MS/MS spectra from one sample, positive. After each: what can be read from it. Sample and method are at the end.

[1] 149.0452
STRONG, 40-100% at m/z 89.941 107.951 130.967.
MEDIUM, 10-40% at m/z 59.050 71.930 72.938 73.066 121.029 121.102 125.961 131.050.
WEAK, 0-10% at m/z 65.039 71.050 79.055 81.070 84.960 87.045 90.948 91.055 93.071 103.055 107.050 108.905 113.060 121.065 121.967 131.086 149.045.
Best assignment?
Small ions: 87.045 C4H7O2+, 79.055 C6H7+, 73.066 C4H9O+, 71.050 C4H7O+, 59.050 C3H7O+. Formula: undetermined. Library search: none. It comes off at 499 s.

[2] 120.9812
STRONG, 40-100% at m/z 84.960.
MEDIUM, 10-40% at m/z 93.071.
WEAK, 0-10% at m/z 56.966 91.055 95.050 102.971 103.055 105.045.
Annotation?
Reads as inorganic or metal-containing ion. It comes off at 501 s.

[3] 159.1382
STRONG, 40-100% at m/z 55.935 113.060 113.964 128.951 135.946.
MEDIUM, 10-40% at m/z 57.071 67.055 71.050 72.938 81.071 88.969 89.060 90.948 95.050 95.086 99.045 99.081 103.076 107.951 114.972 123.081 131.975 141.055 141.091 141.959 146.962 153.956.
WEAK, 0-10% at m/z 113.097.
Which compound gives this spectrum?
C9H19O2+; most likely C9H18O2 as [M+H]+. No structure assigned. Much of the strong signal is not assigned to this ion. It comes off at 502 s.

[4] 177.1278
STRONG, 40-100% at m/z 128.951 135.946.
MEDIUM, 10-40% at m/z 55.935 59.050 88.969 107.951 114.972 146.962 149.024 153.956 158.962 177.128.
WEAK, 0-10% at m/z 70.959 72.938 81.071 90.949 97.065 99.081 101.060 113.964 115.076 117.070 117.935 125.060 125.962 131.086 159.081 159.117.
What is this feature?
Ion formula probably C12H17O+. Possibly formed in the source. Much of the strong signal is not assigned to this ion. It comes off at 502 s.

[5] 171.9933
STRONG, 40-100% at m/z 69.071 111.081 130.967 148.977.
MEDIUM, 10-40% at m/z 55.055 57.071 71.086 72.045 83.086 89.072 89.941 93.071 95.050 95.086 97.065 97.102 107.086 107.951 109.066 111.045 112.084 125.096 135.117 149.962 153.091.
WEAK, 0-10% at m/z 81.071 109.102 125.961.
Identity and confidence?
Formula: undetermined. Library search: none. It comes off at 503 s.

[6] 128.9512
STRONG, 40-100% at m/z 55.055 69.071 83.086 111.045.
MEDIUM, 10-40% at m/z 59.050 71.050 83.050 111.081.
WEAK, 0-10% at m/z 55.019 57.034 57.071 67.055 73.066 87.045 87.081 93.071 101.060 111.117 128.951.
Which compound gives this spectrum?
Ion formula probably C2H3Cl2O2+. The call may need more than this one scan. Much of the strong signal is not assigned to this ion. It comes off at 503 s.

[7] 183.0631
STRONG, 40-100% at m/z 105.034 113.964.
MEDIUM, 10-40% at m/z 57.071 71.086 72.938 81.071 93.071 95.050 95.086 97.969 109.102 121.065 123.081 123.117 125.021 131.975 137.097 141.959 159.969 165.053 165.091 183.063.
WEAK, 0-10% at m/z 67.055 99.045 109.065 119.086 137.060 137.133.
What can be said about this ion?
The ion is C7H12NaO4+. Another ion of the same compound would help confirm this. Much of the strong signal is not assigned to this ion. It comes off at 504 s.

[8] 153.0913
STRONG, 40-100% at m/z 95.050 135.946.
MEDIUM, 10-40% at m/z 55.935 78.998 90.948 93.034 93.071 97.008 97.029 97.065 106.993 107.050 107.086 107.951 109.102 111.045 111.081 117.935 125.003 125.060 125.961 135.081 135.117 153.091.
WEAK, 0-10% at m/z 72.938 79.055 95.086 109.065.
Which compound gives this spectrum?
The ion is C9H13O2+. Another ion of the same compound would help confirm this. Much of the strong signal is not assigned to this ion. It comes off at 504 s.

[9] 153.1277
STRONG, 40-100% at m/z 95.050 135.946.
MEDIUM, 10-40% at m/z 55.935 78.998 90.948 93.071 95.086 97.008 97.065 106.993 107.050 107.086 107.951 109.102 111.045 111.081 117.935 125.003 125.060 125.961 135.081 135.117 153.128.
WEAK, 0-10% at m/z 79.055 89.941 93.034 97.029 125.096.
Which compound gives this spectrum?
C10H17O+; most likely C10H16O as [M+H]+. No structure assigned. Much of the strong signal is not assigned to this ion. It comes off at 504 s.

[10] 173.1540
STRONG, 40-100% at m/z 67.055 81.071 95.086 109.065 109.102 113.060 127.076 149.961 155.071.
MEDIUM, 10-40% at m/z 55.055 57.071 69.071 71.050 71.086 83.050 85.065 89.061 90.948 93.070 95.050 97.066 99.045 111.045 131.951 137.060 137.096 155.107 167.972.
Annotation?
C10H21O2+; most likely C10H20O2 as [M+H]+. No structure assigned. It comes off at 505 s.

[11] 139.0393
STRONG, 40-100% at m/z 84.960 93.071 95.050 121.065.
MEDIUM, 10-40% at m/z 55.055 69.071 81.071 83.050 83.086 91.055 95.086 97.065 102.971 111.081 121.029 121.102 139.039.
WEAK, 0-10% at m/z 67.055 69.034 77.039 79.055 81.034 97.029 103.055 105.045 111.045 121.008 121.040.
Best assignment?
C7H7O3+; most likely C7H6O3 as [M+H]+. No structure assigned. Much of the strong signal is not assigned to this ion. It comes off at 505 s.

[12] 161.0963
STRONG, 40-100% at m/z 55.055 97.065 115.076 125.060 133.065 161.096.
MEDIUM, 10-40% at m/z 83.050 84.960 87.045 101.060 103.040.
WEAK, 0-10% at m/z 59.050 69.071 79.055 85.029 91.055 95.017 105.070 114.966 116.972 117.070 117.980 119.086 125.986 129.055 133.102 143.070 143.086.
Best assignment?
Ion formula probably C11H13O+. It comes off at 505 s.

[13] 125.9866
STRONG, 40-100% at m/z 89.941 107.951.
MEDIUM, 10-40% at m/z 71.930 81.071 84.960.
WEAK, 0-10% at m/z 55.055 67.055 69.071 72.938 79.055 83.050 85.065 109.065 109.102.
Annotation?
Reads as inorganic or metal-containing ion. It comes off at 506 s.

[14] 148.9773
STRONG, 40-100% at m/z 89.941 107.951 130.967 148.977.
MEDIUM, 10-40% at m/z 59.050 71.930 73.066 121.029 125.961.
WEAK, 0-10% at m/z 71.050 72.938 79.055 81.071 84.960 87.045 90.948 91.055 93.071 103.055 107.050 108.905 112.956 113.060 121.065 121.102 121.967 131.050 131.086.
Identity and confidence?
Probably not a sample metabolite as such: iron adduct ion, FeC2H7NO3+. It comes off at 507 s.

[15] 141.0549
STRONG, 40-100% at m/z 81.071 95.086 123.081.
MEDIUM, 10-40% at m/z 57.034 [C3H5O+ (C4H4O2 lost)] 57.071 [C4H9+ (C3O3 lost)] 67.055 [C5H7+ (C2H2O3 lost)] 71.050 [C4H7O+ (C3H2O2 lost)] 79.055 [C6H7+ (CH2O3 lost)] 83.050 [C5H7O+ (C2H2O2 lost)] 95.050 [C6H7O+ (CH2O2 lost)] 97.065 [C6H9O+ (CO2 lost)] 99.045 [C5H7O2+ (C2H2O lost)] 99.081 113.964 123.117 141.055 [C7H9O3+ precursor].
WEAK, 0-10% at m/z 55.055 [C4H7+ (C3H2O3 lost)] 69.071 [C5H9+ (C2O3 lost)] 71.086 83.086 85.029 [C4H5O2+ (C3H4O lost)] 85.066 [C5H9O+ (C2O2 lost)] 93.071 99.056 113.060 [C6H9O2+ (CO lost)] 113.097 123.045 [C7H7O2+ (H2O lost)] 126.973.
Identity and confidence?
The ion is C7H9O3+. It comes off at 507 s.

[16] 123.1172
STRONG, 40-100% at m/z 79.055 [C6H7+ (C3H8 lost)] 81.071 [C6H9+ (C3H6 lost)].
MEDIUM, 10-40% at m/z 67.055 [C5H7+ (C4H8 lost)] 86.993 95.050 95.086 [C7H11+ (C2H4 lost)] 105.004 105.034 123.117 [C9H15+ precursor].
WEAK, 0-10% at m/z 55.055 56.966 68.983 77.039 79.019 87.945 93.070 105.045 105.956.
What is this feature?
The ion is C9H15+. This scan alone may not settle the call. It comes off at 508 s.

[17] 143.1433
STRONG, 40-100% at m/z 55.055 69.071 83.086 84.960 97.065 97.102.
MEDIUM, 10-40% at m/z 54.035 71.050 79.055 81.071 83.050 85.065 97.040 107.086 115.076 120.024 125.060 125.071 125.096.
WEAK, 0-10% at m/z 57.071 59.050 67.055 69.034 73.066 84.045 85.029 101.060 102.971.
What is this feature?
C9H19O+; most likely C9H18O as [M+H]+. No structure assigned. It comes off at 508 s.

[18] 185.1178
STRONG, 40-100% at m/z 69.071 [C5H9+] 83.086 [C6H11+] 97.065 [C6H9O+ (C4H8O2 lost)] 107.086 [C8H11+ (C2H6O3 lost)] 117.980 121.102 [C9H13+ (CH2O2 + H2O lost)] 139.076 [C8H11O2+ (C2H6O lost)] 167.107 [C10H15O2+ (H2O lost)].
MEDIUM, 10-40% at m/z 57.071 [C4H9+] 81.071 [C6H9+] 84.960 85.065 [C5H9O+] 93.071 [C7H9+ (C3H8O3 lost)] 95.086 [C7H11+ (C3H6O3 lost)] 97.102 [C7H13+ (C3H4O3 lost)] 109.065 [C7H9O+ (C3H8O2 lost)] 111.081 [C7H11O+ (C3H6O2 lost)] 114.957 115.965 116.972 125.060 [C7H9O2+ (C3H8O lost)] 125.096 [C8H13O+ (C2H4O2 lost)] 139.112 [C9H15O+ (CH2O2 lost)] 143.959 149.096 [C10H13O+ (2 H2O lost)] 161.970 167.071 185.116 [C10H17O3+ precursor].
Identity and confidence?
C10H17O3+; most likely C10H16O3 as [M+H]+. No structure assigned. It comes off at 508 s.

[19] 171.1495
STRONG, 40-100% at m/z 69.071 [C5H9+] 93.071 [C7H9+ (C2H10N2O lost)] 111.081 [C7H11O+ (C2H8N2 lost)] 171.150 [C9H19N2O+ precursor].
MEDIUM, 10-40% at m/z 55.055 [C4H7+] 57.071 [C4H9+] 72.045 [C3H6NO+ (C6H13N lost)] 83.050 [C5H7O+ (C4H12N2 lost)] 83.086 [C6H11+ (C3H8N2O lost)] 89.072 [C3H9N2O+ (C6H10 lost)] 95.050 95.086 [C7H11+ (C2H8N2O lost)] 97.065 [C6H9O+ (C3H10N2 lost)] 97.102 [C7H13+ (C2H6N2O lost)] 107.086 [C8H11+ (CH8N2O lost)] 109.065 109.102 [C8H13+ (CH6N2O lost)] 111.045 125.060 125.097 [C8H13O+ (CH6N2 lost)] 125.133 130.967 135.081 135.117 148.977 153.091 153.128.
WEAK, 0-10% at m/z 153.055.
Which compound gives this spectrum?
Ion formula probably C9H19N2O+. Possibly formed in the source. It comes off at 508 s.

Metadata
Source given for the study: C57BL/6
Acquired on: Q-Exactive
Study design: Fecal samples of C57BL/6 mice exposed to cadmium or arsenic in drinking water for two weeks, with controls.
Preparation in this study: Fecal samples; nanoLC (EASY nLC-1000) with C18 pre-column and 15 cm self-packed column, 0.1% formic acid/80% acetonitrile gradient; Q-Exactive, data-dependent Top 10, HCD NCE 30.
Method: nanoLC Q-Exactive positive DDA
Project: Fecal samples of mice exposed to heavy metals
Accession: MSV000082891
